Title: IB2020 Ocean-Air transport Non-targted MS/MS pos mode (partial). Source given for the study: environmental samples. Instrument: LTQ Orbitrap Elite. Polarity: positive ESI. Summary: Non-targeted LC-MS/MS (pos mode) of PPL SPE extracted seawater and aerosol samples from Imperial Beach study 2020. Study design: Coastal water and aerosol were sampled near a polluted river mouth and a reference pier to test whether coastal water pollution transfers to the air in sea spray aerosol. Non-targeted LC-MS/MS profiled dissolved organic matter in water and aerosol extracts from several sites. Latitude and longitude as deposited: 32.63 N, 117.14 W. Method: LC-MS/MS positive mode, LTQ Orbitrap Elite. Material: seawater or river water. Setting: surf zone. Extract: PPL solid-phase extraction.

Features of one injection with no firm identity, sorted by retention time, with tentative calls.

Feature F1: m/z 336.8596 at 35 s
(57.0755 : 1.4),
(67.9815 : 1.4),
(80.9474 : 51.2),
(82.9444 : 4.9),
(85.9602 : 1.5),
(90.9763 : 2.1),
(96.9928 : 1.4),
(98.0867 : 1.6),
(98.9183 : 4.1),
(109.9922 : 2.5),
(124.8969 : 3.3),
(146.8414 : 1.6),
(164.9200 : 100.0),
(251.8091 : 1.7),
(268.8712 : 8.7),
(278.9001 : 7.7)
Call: Reads as inorganic or metal-containing ion. Estimated probability 0.80.

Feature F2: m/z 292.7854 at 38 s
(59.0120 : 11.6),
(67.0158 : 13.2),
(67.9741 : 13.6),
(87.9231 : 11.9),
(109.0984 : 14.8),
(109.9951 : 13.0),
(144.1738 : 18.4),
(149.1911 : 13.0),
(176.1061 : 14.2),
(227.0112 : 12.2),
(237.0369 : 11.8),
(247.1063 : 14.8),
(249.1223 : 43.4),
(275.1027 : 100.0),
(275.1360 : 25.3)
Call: Small ions: 59.0120 C2H3O2+.

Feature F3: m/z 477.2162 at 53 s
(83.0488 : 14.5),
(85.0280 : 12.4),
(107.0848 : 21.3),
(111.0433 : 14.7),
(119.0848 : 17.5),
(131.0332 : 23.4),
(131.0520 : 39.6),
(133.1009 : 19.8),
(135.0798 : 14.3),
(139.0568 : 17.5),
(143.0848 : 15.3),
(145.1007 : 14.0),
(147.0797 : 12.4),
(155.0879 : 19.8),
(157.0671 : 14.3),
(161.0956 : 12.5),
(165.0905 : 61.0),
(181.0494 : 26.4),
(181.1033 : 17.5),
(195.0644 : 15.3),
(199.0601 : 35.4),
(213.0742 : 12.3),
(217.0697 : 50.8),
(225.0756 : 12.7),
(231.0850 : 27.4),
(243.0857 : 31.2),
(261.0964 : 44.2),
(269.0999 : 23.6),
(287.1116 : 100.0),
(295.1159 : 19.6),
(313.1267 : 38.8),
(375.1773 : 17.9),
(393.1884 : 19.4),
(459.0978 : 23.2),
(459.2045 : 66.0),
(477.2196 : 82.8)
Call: Formula candidates: C23H33N4O5S+ 0.19. Losses from the precursor: H2O to 459.2045. Small ions: 143.0848 C11H11+, 135.0798 C9H11O+, 119.0848 C9H11+, 107.0848 C8H11+, 83.0488 C5H7O+.

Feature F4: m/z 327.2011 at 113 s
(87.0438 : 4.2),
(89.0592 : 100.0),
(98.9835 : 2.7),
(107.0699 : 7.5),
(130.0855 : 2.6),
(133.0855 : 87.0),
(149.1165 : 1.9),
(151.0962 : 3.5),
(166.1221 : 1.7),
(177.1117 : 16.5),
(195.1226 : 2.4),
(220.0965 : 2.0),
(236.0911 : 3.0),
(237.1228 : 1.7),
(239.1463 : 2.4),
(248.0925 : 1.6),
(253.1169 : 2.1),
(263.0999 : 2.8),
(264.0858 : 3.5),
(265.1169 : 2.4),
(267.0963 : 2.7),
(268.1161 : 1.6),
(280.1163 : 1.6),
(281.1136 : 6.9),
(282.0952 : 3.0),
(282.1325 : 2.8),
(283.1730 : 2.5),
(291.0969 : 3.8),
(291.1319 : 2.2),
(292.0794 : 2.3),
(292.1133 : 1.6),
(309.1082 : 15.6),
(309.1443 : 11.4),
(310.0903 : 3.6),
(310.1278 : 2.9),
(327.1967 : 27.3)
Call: Peaks explained: 177.1117 C8H17O4+, 107.0699 C4H11O3+, 89.0592 C4H9O2+. [M+H]+ of C14H30O8; best candidate, uncertain: heptaethylene glycol, OCCOCCOCCOCCOCCOCCOCCO. Estimated probability 0.57.
Structure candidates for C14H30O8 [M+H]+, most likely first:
heptaethylene glycol, OCCOCCOCCOCCOCCOCCOCCO (57%)
not listed (43%)

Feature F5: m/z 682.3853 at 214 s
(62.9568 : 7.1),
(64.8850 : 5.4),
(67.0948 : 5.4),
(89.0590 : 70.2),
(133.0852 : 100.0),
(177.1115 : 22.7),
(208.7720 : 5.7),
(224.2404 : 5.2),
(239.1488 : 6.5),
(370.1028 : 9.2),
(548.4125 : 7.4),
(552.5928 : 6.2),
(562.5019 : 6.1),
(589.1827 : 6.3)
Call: Ion C28H60NO17+, likely [M+NH4]+ of C28H56O17; structure open. Class: Organooxygen compounds. Estimated probability 0.89.
Structure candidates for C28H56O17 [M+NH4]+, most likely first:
OCCOCCOCCOCCOCCOCCOCCOCCOCCOCCOCCOC1OC(CO)C(O)C(O)C1O (in silico) (16%)
not listed (84%)

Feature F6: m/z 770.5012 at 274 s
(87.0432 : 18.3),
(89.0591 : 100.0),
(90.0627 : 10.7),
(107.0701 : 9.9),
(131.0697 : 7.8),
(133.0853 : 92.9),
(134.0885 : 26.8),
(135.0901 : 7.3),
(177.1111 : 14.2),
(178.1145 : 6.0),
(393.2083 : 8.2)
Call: Ion C34H74NO17+, likely [M+NH4]+ of C34H70O17; structure open. The selected precursor is its M+2 isotope peak. Estimated probability 0.77.

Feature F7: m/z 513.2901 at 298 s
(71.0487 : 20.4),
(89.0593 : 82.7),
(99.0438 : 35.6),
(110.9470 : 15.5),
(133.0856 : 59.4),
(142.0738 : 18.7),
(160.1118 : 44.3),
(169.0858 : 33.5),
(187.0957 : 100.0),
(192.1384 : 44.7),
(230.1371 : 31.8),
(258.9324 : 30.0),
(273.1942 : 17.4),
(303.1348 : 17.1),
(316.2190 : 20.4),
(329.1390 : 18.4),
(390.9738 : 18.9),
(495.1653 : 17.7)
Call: Best ion formula, uncertain: C23H45O12+. This ion alone may not settle the call. Estimated probability 0.88.

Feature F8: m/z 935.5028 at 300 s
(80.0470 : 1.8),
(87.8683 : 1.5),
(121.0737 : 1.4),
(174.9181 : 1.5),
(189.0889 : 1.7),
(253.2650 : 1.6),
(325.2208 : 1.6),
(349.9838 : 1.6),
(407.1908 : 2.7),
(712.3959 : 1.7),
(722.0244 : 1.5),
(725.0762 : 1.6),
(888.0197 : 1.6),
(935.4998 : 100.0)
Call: Best ion formula, uncertain: C40H80NaO22+. This ion alone may not settle the call.

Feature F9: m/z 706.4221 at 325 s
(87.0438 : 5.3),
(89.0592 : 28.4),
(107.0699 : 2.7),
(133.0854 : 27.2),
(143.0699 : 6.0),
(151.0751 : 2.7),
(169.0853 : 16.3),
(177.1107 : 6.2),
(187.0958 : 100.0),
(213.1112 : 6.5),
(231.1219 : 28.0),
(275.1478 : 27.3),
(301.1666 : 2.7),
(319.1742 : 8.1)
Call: Fragment formulas: 275.1478 C13H23O6+, 231.1219 C11H19O5+, 187.0958 C9H15O4+, 89.0592 C4H9O2+. Ion C31H64NO16+, likely [M+NH4]+ of C31H60O16; structure open. Estimated probability 0.89.
Structure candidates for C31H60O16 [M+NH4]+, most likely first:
O=C(O)CCCCCC(=O)OCCOCCOCCOCCOCCOCCOCCOCCOCCOCCOCCOCCO (in silico) (12%)
O=C(CCCCCC(=O)OCCOCCOCCOCCOCCOCCO)OCCOCCOCCOCCOCCOCCO (in silico) (4%)
not listed (84%)

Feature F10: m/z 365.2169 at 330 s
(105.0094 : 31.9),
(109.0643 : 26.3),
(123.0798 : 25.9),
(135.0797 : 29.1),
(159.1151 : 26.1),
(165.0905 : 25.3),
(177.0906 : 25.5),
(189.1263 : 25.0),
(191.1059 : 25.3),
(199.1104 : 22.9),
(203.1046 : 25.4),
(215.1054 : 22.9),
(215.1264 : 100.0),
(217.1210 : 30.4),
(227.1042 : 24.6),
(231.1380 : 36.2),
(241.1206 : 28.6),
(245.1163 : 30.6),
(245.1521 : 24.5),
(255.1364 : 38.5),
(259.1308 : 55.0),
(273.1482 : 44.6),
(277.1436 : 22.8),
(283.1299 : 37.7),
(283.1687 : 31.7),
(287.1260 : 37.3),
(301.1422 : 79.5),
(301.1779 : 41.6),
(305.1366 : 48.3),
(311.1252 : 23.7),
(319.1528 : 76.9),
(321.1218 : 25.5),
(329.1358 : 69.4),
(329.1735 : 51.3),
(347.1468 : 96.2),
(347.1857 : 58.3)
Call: Composition C17H33O8+; not identified further. This ion alone may not settle the call.

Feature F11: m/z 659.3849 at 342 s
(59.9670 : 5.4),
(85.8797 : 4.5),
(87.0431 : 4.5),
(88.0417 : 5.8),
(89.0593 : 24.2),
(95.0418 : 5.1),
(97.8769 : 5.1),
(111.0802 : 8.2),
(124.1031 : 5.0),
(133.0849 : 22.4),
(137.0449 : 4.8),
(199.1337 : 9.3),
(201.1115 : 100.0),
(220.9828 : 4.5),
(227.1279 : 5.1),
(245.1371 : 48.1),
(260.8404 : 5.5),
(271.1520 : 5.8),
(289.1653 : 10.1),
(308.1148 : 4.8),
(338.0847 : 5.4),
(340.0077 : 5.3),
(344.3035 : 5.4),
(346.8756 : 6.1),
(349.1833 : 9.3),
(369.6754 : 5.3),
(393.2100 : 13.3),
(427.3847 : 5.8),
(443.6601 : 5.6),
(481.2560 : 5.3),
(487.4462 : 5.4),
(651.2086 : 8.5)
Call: Ion C30H59O15+, likely [M+H]+ of C30H58O15; structure open. A better scan would help confirm this. Estimated probability 0.83.
Structure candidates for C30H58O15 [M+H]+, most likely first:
O=C(O)CCCCCCC(=O)OCCOCCOCCOCCOCCOCCOCCOCCOCCOCCOCCO (in silico) (6%)
O=C(CCCCCCC(=O)OCCOCCOCCOCCOCCOCCO)OCCOCCOCCOCCOCCO (in silico) (4%)
not listed (90%)

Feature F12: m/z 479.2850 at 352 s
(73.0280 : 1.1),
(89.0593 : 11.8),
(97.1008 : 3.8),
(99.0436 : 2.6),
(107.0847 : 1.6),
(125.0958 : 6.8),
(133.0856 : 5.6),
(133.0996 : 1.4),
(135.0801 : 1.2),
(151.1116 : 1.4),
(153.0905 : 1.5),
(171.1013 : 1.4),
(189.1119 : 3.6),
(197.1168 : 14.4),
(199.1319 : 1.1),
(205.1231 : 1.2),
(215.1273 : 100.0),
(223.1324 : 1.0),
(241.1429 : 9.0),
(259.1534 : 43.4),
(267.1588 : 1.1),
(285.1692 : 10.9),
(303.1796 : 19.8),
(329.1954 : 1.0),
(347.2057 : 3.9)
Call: Main product ions: 303.1796 C15H27O6+, 259.1534 C13H23O5+, 215.1273 C11H19O4+. Ion C23H43O10+, likely [M+H]+ of C23H42O10; structure open. Estimated probability 0.89.
Structure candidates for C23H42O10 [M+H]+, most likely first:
O=C1CCCCCCCC(=O)OCCOCCOCCOCCOCCOCCOCCO1 (in silico) (22%)
not listed (78%)

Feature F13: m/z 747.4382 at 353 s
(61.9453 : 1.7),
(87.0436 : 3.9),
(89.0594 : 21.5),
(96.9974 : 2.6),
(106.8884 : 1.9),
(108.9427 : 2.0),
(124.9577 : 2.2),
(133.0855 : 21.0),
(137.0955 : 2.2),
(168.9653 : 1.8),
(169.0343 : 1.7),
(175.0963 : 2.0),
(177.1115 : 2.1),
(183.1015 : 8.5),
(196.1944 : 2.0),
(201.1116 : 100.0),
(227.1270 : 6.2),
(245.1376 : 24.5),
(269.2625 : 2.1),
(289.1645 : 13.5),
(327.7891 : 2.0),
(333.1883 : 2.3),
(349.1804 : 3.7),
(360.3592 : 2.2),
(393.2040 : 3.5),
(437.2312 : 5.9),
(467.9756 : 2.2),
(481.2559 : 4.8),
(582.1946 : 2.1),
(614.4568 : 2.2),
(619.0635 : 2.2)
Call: Best ion formula, uncertain: C34H67O17+. Estimated probability 0.58.
Structure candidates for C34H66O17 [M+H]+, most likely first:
O=C(O)CCCCCCC(=O)OCCOCCOCCOCCOCCOCCOCCOCCOCCOCCOCCOCCOCCO (in silico) (13%)
not listed (87%)

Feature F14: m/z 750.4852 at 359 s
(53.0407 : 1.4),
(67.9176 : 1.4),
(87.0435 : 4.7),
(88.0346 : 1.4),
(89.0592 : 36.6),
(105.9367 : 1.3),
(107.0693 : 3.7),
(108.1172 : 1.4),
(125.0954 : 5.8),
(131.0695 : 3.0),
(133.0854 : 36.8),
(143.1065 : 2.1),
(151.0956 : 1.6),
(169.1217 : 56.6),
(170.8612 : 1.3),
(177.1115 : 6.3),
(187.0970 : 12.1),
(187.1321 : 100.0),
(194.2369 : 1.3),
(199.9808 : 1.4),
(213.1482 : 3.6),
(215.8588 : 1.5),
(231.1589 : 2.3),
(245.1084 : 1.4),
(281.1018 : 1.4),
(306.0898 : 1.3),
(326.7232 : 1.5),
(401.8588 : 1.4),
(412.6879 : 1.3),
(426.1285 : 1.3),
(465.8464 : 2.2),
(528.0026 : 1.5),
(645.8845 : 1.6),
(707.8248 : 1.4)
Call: Best ion formula, uncertain: C34H72NO16+. Estimated probability 0.58.
Structure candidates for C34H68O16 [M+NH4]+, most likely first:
O=C(CCCCCCCO)OCCOCCOCCOCCOCCOCCOCCOCCOCCOCCOCCOCCOCCO (in silico) (15%)
not listed (85%)

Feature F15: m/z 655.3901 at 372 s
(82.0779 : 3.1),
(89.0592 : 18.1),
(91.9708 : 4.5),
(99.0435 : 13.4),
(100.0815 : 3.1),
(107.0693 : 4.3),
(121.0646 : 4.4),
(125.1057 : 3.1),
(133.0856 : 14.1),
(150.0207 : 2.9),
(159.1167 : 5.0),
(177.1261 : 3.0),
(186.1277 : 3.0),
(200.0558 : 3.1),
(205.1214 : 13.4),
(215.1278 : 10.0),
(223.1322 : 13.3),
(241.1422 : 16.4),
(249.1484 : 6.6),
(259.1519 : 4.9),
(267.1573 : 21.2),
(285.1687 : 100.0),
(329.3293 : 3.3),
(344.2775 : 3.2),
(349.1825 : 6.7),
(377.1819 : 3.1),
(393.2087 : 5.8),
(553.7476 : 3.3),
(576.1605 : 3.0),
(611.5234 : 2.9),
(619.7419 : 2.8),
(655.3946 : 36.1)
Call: Formula candidates: C31H59O14+ 0.75. The first would be C31H58O14 as [M+H]+. Small ions: 159.1167 C12H15+, 89.0592 C4H9O2+. Possible markers: 89.0592 (polyethylene glycol unit).

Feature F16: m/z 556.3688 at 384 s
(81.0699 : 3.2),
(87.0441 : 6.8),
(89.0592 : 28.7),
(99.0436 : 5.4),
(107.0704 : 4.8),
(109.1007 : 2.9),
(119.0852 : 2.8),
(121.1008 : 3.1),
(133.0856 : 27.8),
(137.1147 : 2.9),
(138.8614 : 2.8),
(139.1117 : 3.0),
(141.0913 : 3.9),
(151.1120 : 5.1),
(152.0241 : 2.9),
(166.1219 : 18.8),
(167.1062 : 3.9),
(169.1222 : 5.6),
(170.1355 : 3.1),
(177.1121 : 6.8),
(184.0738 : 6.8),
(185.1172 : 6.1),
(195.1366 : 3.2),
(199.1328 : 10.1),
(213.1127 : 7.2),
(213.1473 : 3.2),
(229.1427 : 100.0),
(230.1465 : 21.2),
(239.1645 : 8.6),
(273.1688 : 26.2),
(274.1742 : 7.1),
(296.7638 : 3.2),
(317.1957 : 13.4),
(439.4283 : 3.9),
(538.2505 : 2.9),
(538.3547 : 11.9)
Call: Best ion formula, uncertain: C26H54NO11+. Estimated probability 0.58.
